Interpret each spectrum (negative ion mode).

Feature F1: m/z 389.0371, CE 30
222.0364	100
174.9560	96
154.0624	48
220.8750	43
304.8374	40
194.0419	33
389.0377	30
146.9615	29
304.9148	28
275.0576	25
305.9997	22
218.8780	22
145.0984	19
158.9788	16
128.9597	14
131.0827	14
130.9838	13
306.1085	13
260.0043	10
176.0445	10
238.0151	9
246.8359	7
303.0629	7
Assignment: Unassigned. The spectrum may be mixed. Elutes at 44 s.

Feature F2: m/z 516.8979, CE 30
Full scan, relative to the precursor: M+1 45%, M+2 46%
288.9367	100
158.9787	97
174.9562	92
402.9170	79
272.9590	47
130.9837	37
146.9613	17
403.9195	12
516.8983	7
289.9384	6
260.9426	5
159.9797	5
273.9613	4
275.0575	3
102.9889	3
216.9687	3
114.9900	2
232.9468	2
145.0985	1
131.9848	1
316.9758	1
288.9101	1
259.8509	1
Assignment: Likely inorganic or metal-containing ion. Elutes at 42 s.

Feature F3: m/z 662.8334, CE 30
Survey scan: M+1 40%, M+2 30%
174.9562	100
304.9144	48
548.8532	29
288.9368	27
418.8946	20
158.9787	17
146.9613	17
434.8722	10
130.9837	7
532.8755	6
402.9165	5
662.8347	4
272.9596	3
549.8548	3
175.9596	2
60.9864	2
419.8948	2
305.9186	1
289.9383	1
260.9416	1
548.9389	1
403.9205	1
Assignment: Likely inorganic or metal-containing ion. Elutes at 41 s.

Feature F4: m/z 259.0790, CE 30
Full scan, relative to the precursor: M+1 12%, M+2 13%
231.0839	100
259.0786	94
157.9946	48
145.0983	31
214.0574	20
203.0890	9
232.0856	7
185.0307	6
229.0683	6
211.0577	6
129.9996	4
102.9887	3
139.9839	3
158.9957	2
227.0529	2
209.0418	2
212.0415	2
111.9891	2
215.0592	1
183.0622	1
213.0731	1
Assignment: Losses from the precursor: CO to 231.0839, CH3NO to 214.0574. Elutes at 42 s.

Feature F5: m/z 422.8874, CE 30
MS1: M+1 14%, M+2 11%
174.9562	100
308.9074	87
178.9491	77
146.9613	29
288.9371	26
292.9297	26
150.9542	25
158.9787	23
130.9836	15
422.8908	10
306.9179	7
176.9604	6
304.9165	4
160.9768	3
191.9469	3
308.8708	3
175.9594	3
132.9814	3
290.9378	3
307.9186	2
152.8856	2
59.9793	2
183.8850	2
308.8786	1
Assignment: Likely inorganic or metal-containing ion. Elutes at 41 s.

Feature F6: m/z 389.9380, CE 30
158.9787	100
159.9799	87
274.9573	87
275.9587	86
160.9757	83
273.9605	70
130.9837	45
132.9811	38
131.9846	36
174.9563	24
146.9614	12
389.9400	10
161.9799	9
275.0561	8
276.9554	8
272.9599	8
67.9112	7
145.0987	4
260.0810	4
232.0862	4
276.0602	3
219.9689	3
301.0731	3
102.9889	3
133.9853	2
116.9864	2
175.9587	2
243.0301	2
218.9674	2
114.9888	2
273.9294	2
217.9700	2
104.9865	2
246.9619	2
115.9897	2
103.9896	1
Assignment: Likely inorganic or metal-containing ion. Elutes at 42 s.

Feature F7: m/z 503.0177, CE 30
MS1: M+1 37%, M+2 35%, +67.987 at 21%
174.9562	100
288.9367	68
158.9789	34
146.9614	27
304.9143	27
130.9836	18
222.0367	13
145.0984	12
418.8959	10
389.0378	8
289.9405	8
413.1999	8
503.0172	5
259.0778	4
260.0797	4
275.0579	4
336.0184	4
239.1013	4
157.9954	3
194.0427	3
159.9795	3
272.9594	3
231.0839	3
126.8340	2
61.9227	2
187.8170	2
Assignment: Likely inorganic or metal-containing ion. Elutes at 43 s.

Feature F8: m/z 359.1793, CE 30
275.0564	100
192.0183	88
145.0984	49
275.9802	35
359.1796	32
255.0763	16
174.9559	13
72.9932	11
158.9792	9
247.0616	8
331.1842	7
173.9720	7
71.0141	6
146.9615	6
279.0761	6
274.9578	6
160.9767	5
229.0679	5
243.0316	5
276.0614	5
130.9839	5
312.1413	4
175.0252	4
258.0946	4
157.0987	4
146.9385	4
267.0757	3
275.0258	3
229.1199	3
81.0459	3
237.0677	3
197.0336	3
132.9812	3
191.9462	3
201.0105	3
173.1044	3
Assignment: Unassigned. The spectrum may be mixed. Elutes at 44 s.

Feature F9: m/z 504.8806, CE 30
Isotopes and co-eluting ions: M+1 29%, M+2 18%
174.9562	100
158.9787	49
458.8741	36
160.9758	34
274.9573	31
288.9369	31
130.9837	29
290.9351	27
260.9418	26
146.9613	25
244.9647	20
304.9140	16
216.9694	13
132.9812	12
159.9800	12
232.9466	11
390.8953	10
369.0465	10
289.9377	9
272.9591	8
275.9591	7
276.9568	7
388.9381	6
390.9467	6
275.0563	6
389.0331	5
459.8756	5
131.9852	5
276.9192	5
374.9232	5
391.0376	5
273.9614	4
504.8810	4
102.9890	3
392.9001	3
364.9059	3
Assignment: Likely inorganic or metal-containing ion. Elutes at 42 s.

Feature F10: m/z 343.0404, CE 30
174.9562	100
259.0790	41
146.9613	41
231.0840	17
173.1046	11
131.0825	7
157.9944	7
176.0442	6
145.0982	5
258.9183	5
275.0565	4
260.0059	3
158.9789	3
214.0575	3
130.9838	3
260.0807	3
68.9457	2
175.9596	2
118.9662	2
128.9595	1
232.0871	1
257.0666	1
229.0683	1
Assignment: No confident match or formula. The spectrum may be mixed. Elutes at 44 s.

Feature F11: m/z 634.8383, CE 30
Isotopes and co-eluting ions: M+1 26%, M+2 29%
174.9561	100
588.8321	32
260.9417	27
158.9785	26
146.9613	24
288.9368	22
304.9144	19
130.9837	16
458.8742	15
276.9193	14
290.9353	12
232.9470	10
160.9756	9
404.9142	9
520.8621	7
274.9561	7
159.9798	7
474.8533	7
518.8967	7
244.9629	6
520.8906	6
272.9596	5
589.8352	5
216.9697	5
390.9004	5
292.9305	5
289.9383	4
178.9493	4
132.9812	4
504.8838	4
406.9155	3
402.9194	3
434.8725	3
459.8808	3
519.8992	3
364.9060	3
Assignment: Likely inorganic or metal-containing ion. Elutes at 41 s.

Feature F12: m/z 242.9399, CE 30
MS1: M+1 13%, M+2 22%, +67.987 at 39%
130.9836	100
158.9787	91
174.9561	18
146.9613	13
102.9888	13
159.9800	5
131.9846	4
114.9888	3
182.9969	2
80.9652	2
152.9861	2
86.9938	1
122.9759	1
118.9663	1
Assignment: Likely inorganic or metal-containing ion. Elutes at 44 s.

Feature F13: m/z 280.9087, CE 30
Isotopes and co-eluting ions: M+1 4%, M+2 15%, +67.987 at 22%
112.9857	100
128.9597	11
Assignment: Probably not a sample metabolite as such: salt cluster ion, C4H4O8NaK2-. Elutes at 44 s.

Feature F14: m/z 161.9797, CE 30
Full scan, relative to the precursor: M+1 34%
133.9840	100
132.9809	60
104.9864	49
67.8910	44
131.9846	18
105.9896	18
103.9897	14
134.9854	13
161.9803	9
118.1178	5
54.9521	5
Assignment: Likely inorganic or metal-containing ion. Elutes at 42 s.

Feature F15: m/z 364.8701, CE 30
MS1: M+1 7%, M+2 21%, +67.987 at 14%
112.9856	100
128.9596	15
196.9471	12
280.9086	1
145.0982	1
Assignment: Likely inorganic or metal-containing ion. Elutes at 44 s.

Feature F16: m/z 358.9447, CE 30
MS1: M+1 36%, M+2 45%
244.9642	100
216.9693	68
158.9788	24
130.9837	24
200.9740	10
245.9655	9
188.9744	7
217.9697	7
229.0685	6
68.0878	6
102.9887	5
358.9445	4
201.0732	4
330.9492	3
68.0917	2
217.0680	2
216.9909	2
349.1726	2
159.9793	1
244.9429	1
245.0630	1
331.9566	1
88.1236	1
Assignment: Likely inorganic or metal-containing ion. Elutes at 41 s.

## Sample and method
Instrument: Thermo Scientific Q Exactive Plus
